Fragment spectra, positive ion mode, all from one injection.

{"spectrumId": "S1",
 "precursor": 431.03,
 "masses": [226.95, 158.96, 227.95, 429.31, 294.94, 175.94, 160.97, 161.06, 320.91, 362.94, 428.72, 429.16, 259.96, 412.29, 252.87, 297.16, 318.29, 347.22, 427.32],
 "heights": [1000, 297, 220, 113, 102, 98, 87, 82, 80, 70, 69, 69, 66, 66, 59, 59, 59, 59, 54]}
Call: Likely inorganic or metal-containing ion. RT 687 s.

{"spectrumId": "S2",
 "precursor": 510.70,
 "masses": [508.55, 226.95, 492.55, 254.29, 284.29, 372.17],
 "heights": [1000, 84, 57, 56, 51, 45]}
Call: Likely inorganic or metal-containing ion. A better scan would help confirm this. RT 696 s.

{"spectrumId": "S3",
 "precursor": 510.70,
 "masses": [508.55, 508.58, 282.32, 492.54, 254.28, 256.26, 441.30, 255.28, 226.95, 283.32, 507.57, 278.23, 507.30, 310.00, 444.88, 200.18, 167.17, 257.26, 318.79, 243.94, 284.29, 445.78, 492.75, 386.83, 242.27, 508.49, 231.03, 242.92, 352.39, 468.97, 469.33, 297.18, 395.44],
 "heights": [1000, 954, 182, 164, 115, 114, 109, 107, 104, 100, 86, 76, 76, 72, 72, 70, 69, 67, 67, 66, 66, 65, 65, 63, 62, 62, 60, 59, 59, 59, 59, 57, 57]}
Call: Likely inorganic or metal-containing ion. RT 726 s.

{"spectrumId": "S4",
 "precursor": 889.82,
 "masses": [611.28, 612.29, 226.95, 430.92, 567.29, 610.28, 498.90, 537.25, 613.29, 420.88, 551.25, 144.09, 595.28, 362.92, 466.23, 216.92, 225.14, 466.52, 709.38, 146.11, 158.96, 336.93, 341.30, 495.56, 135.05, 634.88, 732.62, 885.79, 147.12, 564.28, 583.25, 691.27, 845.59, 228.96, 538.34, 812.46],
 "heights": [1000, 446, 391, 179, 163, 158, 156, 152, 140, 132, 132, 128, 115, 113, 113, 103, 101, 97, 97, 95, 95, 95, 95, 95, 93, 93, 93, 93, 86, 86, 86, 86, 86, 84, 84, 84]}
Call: Tentative composition C57H109O6+. Another ion of the same compound would help confirm this. RT 750 s.

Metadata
Source: Cyanobacteria
Mass spectrometer: maXis
Preparation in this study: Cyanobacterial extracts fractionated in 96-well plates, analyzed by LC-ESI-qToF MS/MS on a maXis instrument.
Method: LC-ESI-qToF MS/MS, maXis
Study: Cyanobacteria
